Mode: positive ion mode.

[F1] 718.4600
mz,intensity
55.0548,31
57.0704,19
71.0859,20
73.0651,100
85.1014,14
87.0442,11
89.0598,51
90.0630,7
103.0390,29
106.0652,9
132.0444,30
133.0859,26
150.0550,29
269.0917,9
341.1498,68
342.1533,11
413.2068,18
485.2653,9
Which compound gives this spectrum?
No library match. No confident formula. Low-mass fragments fit 106.0652 C7H8N+, 103.0390 C4H7O3+, 89.0598 C4H9O2+, 87.0442 C4H7O2+, 85.1014 C6H13+, 71.0859 C5H11+, 57.0704 C4H9+, 55.0548 C4H7+. Elutes at 4.7 min.

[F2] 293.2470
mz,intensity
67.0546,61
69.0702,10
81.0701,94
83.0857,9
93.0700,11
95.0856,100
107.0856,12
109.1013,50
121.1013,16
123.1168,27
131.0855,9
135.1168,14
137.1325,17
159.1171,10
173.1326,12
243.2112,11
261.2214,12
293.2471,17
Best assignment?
A weak lead: FA 18:3 methyl ester, C19H32O2, [M+H]+. Confidence 0.84. Elutes at 4.8 min.
Peak formulas, by exact mass: m/z 293.2471 C19H33O2+ precursor | m/z 261.2214 C18H29O+ (loss of CH4O) | m/z 243.2112 C18H27+ (loss of CH6O2) | m/z 159.1171 C12H15+ | m/z 137.1325 C10H17+ | m/z 135.1168 C10H15+ | m/z 131.0855 C10H11+ | m/z 123.1168 C9H15+ | m/z 121.1013 C9H13+ | m/z 109.1013 C8H13+ | m/z 107.0856 C8H11+ | m/z 95.0856 C7H11+ | m/z 93.0700 C7H9+ | m/z 83.0857 C6H11+ | m/z 81.0701 C6H9+ | m/z 69.0702 C5H9+ | m/z 67.0546 C5H7+

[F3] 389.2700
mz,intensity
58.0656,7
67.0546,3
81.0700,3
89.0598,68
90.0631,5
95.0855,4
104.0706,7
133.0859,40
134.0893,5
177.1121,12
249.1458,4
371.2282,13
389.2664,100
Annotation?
Tentative composition C24H37O4+. The call may need more than this one scan. Confidence 0.61. Elutes at 4.8 min.
Peak formulas, by exact mass: m/z 389.2664 C24H37O4+ precursor | m/z 95.0855 C7H11+ | m/z 81.0700 C6H9+ | m/z 67.0546 C5H7+

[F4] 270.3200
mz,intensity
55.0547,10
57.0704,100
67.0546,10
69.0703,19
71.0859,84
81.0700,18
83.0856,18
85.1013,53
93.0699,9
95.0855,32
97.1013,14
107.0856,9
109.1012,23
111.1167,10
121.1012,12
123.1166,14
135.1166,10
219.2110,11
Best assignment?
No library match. No confident formula. Low-mass fragments fit 69.0703 C5H9+, 67.0546 C5H7+, 57.0704 C4H9+, 55.0547 C4H7+. Elutes at 4.8 min.

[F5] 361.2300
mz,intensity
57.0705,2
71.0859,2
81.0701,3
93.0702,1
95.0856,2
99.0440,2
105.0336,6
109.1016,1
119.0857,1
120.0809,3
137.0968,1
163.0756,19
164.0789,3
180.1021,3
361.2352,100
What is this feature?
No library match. No confident formula. Low-mass fragments fit 137.0968 C9H13O+, 120.0809 C8H10N+, 119.0857 C9H11+, 109.1016 C8H13+, 95.0856 C7H11+, 93.0702 C7H9+, 81.0701 C6H9+, 71.0859 C5H11+, 57.0705 C4H9+. Elutes at 4.8 min.

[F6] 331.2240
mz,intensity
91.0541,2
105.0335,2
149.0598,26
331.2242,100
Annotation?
Tentative composition C19H32NaO3+. This ion alone may not settle the call. Confidence 0.53. Elutes at 4.9 min.
Peak formulas, by exact mass: m/z 331.2242 C19H32NaO3+ precursor | m/z 149.0598 C9H9O2+ | m/z 105.0335 C7H5O+ | m/z 91.0541 C7H7+

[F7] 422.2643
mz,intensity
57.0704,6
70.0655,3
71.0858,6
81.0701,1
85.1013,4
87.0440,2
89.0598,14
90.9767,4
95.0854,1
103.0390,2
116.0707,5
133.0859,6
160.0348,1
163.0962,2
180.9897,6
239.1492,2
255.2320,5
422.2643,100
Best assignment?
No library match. Ranked ion formulas (unconfirmed): C20H41NO6P+ 0.11. Low-mass fragments fit 116.0707 C5H10NO2+, 103.0390 C4H7O3+, 95.0854 C7H11+, 89.0598 C4H9O2+, 87.0440 C4H7O2+, 85.1013 C6H13+, 81.0701 C6H9+, 71.0858 C5H11+, 70.0655 C4H8N+, 57.0704 C4H9+. Elutes at 4.9 min.

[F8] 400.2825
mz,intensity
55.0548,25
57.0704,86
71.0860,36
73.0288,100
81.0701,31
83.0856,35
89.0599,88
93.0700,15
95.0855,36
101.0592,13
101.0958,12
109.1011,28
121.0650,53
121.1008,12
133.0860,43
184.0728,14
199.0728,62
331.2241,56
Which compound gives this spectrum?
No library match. No confident formula. Low-mass fragments fit 121.1008 C9H13+, 109.1011 C8H13+, 95.0855 C7H11+, 93.0700 C7H9+, 89.0599 C4H9O2+, 83.0856 C6H11+, 81.0701 C6H9+, 73.0288 C3H5O2+, 71.0860 C5H11+, 57.0704 C4H9+, 55.0548 C4H7+. Elutes at 4.9 min.

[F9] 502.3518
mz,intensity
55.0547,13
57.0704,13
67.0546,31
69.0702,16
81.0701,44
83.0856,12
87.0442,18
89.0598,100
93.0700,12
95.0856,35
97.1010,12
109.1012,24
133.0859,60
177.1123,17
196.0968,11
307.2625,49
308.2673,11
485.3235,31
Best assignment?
Tentative composition C30H48NO5+. Confidence 0.55. Elutes at 4.9 min.
Peak formulas, by exact mass: m/z 485.3235 C30H45O5+ (loss of NH3) | m/z 307.2625 C20H35O2+ | m/z 196.0968 C10H14NO3+ | m/z 109.1012 C8H13+ | m/z 97.1010 C7H13+ | m/z 95.0856 C7H11+ | m/z 93.0700 C7H9+ | m/z 87.0442 C4H7O2+ | m/z 83.0856 C6H11+ | m/z 81.0701 C6H9+ | m/z 69.0702 C5H9+ | m/z 67.0546 C5H7+ | m/z 57.0704 C4H9+ | m/z 55.0547 C4H7+

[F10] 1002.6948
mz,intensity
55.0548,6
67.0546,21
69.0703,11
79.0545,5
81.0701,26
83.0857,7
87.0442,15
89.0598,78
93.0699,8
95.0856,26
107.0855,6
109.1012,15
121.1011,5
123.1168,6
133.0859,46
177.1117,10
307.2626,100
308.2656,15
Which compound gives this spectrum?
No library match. No confident formula. Low-mass fragments fit 123.1168 C9H15+, 121.1011 C9H13+, 109.1012 C8H13+, 107.0855 C8H11+, 95.0856 C7H11+, 93.0699 C7H9+, 89.0598 C4H9O2+, 87.0442 C4H7O2+, 83.0857 C6H11+, 81.0701 C6H9+, 69.0703 C5H9+, 67.0546 C5H7+, 55.0548 C4H7+. Elutes at 4.9 min.

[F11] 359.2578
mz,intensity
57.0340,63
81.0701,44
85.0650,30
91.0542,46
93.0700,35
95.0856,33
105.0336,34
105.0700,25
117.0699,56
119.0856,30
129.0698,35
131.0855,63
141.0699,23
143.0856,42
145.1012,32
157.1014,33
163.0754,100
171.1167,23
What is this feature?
A weak lead: FA 22:6;O methyl ester, C23H34O3, [M+H]+. Confidence 0.51. Elutes at 4.9 min.
Peak formulas, by exact mass: m/z 171.1167 C13H15+ | m/z 163.0754 C10H11O2+ | m/z 157.1014 C12H13+ | m/z 145.1012 C11H13+ | m/z 143.0856 C11H11+ | m/z 141.0699 C11H9+ | m/z 131.0855 C10H11+ | m/z 129.0698 C10H9+ | m/z 119.0856 C9H11+ | m/z 117.0699 C9H9+ | m/z 105.0700 C8H9+ | m/z 105.0336 C7H5O+ | m/z 95.0856 C7H11+ | m/z 93.0700 C7H9+ | m/z 91.0542 C7H7+ | m/z 85.0650 C5H9O+ | m/z 81.0701 C6H9+ | m/z 57.0340 C3H5O+

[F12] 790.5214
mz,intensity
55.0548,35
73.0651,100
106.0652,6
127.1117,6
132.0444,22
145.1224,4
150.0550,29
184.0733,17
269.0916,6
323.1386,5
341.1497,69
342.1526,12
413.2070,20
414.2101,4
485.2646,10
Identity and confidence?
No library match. No confident formula. Low-mass fragments fit 106.0652 C7H8N+, 55.0548 C4H7+. Elutes at 5.0 min.

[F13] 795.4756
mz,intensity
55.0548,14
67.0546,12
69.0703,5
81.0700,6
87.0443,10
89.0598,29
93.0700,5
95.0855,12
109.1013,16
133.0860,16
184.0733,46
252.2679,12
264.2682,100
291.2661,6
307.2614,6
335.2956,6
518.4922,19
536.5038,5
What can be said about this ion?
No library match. No confident formula. Low-mass fragments fit 109.1013 C8H13+, 95.0855 C7H11+, 89.0598 C4H9O2+, 87.0443 C4H7O2+, 81.0700 C6H9+, 67.0546 C5H7+, 55.0548 C4H7+. Elutes at 5.0 min.

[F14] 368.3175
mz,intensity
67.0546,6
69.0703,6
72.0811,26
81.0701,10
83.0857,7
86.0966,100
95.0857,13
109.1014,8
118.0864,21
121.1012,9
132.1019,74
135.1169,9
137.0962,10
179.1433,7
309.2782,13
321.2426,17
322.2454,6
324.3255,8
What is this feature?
A weak lead: FA 16:1 amide of leucine, C22H41NO3, [M+H]+. Confidence 0.64. Elutes at 5.0 min.
Peak formulas, by exact mass: m/z 324.3255 C21H42NO+ (loss of CO2) | m/z 309.2782 C20H37O2+ (loss of C2H5NO) | m/z 179.1433 C12H19O+ | m/z 137.0962 C9H13O+ | m/z 135.1169 C10H15+ | m/z 132.1019 C6H14NO2+ | m/z 121.1012 C9H13+ | m/z 118.0864 C5H12NO2+ | m/z 109.1014 C8H13+ | m/z 95.0857 C7H11+ | m/z 86.0966 C5H12N+ | m/z 83.0857 C6H11+ | m/z 81.0701 C6H9+ | m/z 72.0811 C4H10N+ | m/z 69.0703 C5H9+ | m/z 67.0546 C5H7+

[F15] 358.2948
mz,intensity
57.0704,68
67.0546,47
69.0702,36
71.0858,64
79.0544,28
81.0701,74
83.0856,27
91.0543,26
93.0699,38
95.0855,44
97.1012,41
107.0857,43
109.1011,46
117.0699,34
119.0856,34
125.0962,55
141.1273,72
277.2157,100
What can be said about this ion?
Ion C20H40NO4+, likely [M+NH4]+ of C20H36O4; structure open. Confidence 0.76. Elutes at 5.0 min.
Peak formulas, by exact mass: m/z 277.2157 C18H29O2+ (loss of C2H11NO2) | m/z 141.1273 C9H17O+ | m/z 125.0962 C8H13O+ | m/z 119.0856 C9H11+ | m/z 117.0699 C9H9+ | m/z 109.1011 C8H13+ | m/z 107.0857 C8H11+ | m/z 97.1012 C7H13+ | m/z 95.0855 C7H11+ | m/z 93.0699 C7H9+ | m/z 91.0543 C7H7+ | m/z 83.0856 C6H11+ | m/z 81.0701 C6H9+ | m/z 79.0544 C6H7+ | m/z 71.0858 C5H11+ | m/z 69.0702 C5H9+ | m/z 67.0546 C5H7+ | m/z 57.0704 C4H9+

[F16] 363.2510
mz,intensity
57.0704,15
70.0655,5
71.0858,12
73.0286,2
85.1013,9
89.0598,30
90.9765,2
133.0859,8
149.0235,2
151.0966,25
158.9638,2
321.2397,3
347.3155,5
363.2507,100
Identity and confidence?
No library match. No confident formula. Low-mass fragments fit 89.0598 C4H9O2+, 85.1013 C6H13+, 73.0286 C3H5O2+, 71.0858 C5H11+, 70.0655 C4H8N+, 57.0704 C4H9+. Elutes at 5.0 min.

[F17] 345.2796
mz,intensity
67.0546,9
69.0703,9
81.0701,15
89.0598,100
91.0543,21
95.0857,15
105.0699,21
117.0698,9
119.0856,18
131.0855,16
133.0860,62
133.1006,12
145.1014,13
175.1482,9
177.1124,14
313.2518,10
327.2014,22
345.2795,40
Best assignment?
Tentative composition C23H37O2+. Confidence 0.86. Elutes at 5.1 min.
Peak formulas, by exact mass: m/z 345.2795 C23H37O2+ precursor | m/z 313.2518 C22H33O+ (loss of CH4O) | m/z 175.1482 C13H19+ | m/z 145.1014 C11H13+ | m/z 133.1006 C10H13+ | m/z 131.0855 C10H11+ | m/z 119.0856 C9H11+ | m/z 117.0698 C9H9+ | m/z 105.0699 C8H9+ | m/z 95.0857 C7H11+ | m/z 91.0543 C7H7+ | m/z 81.0701 C6H9+ | m/z 69.0703 C5H9+ | m/z 67.0546 C5H7+

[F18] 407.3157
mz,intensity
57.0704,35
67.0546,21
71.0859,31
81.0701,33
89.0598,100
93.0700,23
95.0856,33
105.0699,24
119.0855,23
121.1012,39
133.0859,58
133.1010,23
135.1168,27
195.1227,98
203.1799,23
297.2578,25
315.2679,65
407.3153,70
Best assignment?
Tentative composition C25H43O4+. Confidence 0.80. Elutes at 5.1 min.
Peak formulas, by exact mass: m/z 407.3153 C25H43O4+ precursor | m/z 315.2679 C22H35O+ (loss of C3H8O3) | m/z 297.2578 C22H33+ | m/z 203.1799 C15H23+ | m/z 135.1168 C10H15+ | m/z 133.1010 C10H13+ | m/z 121.1012 C9H13+ | m/z 119.0855 C9H11+ | m/z 105.0699 C8H9+ | m/z 95.0856 C7H11+ | m/z 93.0700 C7H9+ | m/z 81.0701 C6H9+ | m/z 71.0859 C5H11+ | m/z 67.0546 C5H7+ | m/z 57.0704 C4H9+

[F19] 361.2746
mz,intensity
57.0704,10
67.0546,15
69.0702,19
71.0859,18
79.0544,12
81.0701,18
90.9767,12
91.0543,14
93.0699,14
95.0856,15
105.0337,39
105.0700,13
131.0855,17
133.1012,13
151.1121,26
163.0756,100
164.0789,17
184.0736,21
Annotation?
Tentative composition C23H37O3+. Confidence 0.84. Elutes at 5.1 min.
Peak formulas, by exact mass: m/z 163.0756 C10H11O2+ | m/z 151.1121 C10H15O+ | m/z 133.1012 C10H13+ | m/z 131.0855 C10H11+ | m/z 105.0700 C8H9+ | m/z 105.0337 C7H5O+ | m/z 95.0856 C7H11+ | m/z 93.0699 C7H9+ | m/z 91.0543 C7H7+ | m/z 81.0701 C6H9+ | m/z 79.0544 C6H7+ | m/z 71.0859 C5H11+ | m/z 69.0702 C5H9+ | m/z 67.0546 C5H7+ | m/z 57.0704 C4H9+

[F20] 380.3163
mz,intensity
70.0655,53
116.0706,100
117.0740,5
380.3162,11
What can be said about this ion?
A weak lead: FA 18:2 amide of valine, C23H41NO3, [M+H]+. Confidence 0.59. Elutes at 5.2 min.
Peak formulas, by exact mass: m/z 380.3162 C23H42NO3+ precursor | m/z 116.0706 C5H10NO2+ | m/z 70.0655 C4H8N+

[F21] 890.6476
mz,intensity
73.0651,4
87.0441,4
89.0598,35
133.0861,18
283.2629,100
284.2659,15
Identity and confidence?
Likely CCCCCCCCCCCCCCCC(=O)OCCOCCOCCOCCOCCOCCOCCOCCOCCOCCOCCOCCOCCOCCO or a close isomer (C44H88O16, [M+NH4]+). Confidence 0.73. Elutes at 5.2 min.
Candidates for C44H88O16 [M+NH4]+, with the chance of each: 0.73 CCCCCCCCCCCCCCCC(=O)OCCOCCOCCOCCOCCOCCOCCOCCOCCOCCOCCOCCOCCOCCO | 0.27 not listed
Peak formulas, by exact mass: m/z 283.2629 C18H35O2+ | m/z 133.0861 C6H13O3+ | m/z 89.0598 C4H9O2+ | m/z 87.0441 C4H7O2+ | m/z 73.0651 C4H9O+

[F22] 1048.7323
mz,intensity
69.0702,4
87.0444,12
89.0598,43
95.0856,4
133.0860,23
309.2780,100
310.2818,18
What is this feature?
Tentative composition C52H106NO19+. Confidence 0.69. Elutes at 5.2 min.
Candidates for C52H102O19 [M+NH4]+, with the chance of each: 0.19 CCCCCCCCC=CCCCCCCCC(=O)OCCOCCOCCOCCOCCOCCOCCOCCOCCOCCOCCOCCOCCOCCOCCOCCOCCO (in silico) | 0.81 not listed
Peak formulas, by exact mass: m/z 309.2780 C20H37O2+ | m/z 133.0860 C6H13O3+ | m/z 95.0856 C7H11+ | m/z 89.0598 C4H9O2+ | m/z 87.0444 C4H7O2+ | m/z 69.0702 C5H9+

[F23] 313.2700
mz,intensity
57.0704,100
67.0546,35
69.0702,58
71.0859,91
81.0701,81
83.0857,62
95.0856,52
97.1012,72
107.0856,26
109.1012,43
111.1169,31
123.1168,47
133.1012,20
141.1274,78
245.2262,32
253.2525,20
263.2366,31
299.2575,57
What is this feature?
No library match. No confident formula. Low-mass fragments fit 111.1169 C8H15+, 109.1012 C8H13+, 107.0856 C8H11+, 97.1012 C7H13+, 95.0856 C7H11+, 83.0857 C6H11+, 81.0701 C6H9+, 71.0859 C5H11+, 69.0702 C5H9+, 67.0546 C5H7+, 57.0704 C4H9+. Elutes at 5.2 min.

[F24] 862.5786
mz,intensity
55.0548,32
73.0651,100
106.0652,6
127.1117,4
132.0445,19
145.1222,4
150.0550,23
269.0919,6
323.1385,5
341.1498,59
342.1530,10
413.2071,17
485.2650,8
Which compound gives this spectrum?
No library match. No confident formula. Low-mass fragments fit 106.0652 C7H8N+, 55.0548 C4H7+. Elutes at 5.2 min.

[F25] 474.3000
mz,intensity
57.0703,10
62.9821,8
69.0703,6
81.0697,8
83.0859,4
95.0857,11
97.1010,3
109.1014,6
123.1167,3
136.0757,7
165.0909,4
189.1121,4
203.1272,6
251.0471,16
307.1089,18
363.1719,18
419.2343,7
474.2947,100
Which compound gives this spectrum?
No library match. No confident formula. Low-mass fragments fit 123.1167 C9H15+, 109.1014 C8H13+, 97.1010 C7H13+, 95.0857 C7H11+, 83.0859 C6H11+, 81.0697 C6H9+, 69.0703 C5H9+, 57.0703 C4H9+. Elutes at 5.3 min.

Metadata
Organism or sample type: Homo sapiens
MS platform: Q Exactive
Method: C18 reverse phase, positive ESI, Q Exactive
Material: feces
Time: day 8
Extract: ethanol-water (9:1)
